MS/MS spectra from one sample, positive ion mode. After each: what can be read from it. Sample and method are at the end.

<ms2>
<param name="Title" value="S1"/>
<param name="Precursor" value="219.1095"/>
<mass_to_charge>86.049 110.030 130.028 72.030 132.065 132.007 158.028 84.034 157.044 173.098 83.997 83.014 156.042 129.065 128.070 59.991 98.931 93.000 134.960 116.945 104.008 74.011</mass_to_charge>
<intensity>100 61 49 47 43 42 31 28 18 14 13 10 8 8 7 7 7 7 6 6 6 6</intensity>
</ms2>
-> By mass alone: 132.065 C5H10NO3+, 83.014 C4H3O2+. Retention time: 26 s.

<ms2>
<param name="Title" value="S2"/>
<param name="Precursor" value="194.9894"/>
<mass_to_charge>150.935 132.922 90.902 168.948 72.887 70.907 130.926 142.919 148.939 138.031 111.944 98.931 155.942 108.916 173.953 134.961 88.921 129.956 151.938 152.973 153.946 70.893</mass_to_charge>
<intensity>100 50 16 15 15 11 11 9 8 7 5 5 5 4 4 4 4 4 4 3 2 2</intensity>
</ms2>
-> Reads as inorganic or metal-containing ion. (p = 0.80). Retention time: 9 s.

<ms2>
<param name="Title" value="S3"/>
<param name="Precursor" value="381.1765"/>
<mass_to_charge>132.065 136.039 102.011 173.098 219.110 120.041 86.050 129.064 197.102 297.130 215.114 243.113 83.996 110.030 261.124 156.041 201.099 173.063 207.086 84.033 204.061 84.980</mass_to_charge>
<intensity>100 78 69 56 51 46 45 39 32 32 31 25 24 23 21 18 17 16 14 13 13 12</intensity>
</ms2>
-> By mass alone: 132.065 C5H10NO3+. Retention time: 71 s.

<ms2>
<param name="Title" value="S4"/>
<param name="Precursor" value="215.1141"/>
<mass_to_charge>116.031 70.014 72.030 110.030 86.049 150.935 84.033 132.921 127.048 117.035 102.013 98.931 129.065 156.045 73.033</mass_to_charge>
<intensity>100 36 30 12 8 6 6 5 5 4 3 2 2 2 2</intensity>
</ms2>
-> Reads as inorganic or metal-containing ion. A better scan would help confirm this. (p = 0.78). Retention time: 37 s.

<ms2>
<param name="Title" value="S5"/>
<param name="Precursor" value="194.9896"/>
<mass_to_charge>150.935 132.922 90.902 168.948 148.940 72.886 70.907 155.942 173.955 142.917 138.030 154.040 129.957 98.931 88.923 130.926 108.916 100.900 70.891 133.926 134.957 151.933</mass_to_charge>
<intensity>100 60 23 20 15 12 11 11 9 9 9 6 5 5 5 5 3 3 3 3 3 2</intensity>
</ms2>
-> Reads as inorganic or metal-containing ion. (p = 0.80). Retention time: 5 s.

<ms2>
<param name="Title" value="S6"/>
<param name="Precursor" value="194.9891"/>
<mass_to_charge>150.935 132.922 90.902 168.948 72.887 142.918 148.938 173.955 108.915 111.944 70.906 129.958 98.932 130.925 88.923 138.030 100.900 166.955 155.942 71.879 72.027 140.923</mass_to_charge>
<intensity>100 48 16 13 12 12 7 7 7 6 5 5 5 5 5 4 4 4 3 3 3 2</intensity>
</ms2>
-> Reads as inorganic or metal-containing ion. (p = 0.80). Retention time: 7 s.

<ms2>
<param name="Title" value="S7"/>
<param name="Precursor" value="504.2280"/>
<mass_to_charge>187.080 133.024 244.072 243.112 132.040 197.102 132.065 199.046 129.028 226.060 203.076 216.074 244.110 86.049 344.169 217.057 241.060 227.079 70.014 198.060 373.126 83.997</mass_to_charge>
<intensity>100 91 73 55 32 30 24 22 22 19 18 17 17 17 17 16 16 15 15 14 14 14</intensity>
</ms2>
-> By mass alone: 132.065 C5H10NO3+. Retention time: 78 s.

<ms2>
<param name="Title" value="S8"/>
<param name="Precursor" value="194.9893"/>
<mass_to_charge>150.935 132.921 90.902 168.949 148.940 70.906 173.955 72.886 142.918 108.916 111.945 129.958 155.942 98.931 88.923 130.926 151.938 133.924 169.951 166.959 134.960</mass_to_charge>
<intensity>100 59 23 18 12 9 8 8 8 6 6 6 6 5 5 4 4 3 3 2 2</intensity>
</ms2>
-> Reads as inorganic or metal-containing ion. (p = 0.80). Retention time: 3 s.

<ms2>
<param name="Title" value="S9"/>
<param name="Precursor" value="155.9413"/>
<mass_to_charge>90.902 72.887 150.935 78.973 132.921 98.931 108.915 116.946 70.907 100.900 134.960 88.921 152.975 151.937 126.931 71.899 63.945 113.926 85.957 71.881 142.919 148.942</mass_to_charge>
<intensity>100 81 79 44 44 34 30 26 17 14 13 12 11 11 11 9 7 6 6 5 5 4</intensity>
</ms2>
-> Reads as inorganic or metal-containing ion. (p = 0.80). Retention time: 2 s.

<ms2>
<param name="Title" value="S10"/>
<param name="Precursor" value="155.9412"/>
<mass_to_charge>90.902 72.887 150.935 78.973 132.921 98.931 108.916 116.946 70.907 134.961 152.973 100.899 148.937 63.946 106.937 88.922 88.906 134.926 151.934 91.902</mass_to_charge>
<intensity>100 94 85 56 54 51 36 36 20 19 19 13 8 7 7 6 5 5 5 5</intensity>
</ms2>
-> Reads as inorganic or metal-containing ion. (p = 0.80). Retention time: 3 s.

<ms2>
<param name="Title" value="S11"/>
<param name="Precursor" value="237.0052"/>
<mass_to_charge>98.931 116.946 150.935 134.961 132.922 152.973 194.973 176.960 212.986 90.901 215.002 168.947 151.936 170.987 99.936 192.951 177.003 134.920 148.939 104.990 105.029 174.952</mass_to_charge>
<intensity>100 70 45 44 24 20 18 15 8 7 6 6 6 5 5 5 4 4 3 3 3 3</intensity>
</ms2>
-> Reads as inorganic or metal-containing ion. (p = 0.80). Retention time: 10 s.

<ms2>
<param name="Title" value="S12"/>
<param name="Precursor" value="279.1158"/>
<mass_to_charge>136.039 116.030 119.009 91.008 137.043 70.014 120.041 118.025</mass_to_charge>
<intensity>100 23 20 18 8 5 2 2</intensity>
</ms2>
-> Formula candidates: C14H19N2O2S+, score 0.13. Retention time: 42 s.

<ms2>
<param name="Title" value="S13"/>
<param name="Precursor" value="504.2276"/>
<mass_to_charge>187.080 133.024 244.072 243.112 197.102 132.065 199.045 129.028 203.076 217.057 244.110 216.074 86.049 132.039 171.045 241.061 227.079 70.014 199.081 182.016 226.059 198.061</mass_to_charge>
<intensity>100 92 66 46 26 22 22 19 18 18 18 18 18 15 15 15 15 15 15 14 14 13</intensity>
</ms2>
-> By mass alone: 132.065 C5H10NO3+. Retention time: 82 s.

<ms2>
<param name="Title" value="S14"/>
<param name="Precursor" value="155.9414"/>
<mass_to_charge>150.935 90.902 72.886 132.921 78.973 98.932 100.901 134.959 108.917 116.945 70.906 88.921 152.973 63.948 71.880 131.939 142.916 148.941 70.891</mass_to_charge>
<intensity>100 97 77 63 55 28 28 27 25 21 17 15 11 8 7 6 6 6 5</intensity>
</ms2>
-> Reads as inorganic or metal-containing ion. (p = 0.80). Retention time: 9 s.

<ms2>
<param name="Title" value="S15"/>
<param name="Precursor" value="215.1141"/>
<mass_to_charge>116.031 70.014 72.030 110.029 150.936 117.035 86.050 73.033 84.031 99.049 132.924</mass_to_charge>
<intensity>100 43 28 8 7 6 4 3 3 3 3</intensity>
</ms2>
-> Reads as inorganic or metal-containing ion. A better scan would help confirm this. (p = 0.78). Retention time: 35 s.

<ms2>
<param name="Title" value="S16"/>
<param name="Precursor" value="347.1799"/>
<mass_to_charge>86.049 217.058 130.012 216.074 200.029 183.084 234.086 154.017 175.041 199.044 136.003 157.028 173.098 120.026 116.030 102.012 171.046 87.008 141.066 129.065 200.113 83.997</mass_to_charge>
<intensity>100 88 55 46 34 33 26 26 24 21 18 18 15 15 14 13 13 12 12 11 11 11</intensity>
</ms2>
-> By mass alone: 87.008 C3H3O3+. Retention time: 27 s.

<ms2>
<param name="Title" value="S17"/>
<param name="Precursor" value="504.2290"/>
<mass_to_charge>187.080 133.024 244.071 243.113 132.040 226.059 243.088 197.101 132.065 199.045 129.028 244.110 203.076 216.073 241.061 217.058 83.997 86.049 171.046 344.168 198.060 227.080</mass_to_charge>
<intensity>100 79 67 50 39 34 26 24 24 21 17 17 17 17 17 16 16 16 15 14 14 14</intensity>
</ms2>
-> By mass alone: 132.065 C5H10NO3+. Retention time: 75 s.

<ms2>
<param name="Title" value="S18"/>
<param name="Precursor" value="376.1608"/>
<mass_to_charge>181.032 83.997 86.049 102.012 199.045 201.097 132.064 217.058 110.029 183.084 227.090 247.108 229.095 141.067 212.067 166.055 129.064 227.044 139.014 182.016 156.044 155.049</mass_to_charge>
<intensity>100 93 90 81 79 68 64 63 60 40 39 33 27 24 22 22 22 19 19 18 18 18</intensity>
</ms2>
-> By mass alone: 132.064 C5H10NO3+. Retention time: 59 s.

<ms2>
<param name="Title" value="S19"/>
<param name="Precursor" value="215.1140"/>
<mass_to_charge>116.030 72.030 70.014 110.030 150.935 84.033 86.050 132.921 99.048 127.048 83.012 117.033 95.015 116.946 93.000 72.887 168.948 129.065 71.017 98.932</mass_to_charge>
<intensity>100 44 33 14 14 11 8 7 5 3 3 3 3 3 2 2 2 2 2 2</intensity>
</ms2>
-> Reads as inorganic or metal-containing ion. A better scan would help confirm this. (p = 0.78). Retention time: 40 s.

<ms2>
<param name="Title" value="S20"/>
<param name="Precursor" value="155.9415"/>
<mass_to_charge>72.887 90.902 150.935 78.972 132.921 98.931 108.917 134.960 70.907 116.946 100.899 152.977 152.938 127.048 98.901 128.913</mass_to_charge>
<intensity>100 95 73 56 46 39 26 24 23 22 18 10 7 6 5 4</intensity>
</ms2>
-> Reads as inorganic or metal-containing ion. (p = 0.80). Retention time: 7 s.

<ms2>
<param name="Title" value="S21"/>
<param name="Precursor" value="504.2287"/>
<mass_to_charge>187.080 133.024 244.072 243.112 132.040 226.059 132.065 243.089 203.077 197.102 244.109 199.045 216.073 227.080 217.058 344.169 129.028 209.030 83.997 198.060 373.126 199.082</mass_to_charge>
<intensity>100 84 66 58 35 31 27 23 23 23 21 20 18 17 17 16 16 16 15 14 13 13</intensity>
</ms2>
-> By mass alone: 132.065 C5H10NO3+. Retention time: 76 s.

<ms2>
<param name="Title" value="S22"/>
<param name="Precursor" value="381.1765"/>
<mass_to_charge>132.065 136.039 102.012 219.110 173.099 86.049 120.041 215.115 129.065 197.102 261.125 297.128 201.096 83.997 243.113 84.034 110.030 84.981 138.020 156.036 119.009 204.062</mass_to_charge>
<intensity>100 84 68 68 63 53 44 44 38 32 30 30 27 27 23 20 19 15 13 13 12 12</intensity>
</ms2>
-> By mass alone: 132.065 C5H10NO3+. Retention time: 75 s.

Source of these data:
Instrument: impact HD
Medium: DSMZ medium 535
Setting: growth temperature 28 C
Run type: medium control
Extract: water
Dataset: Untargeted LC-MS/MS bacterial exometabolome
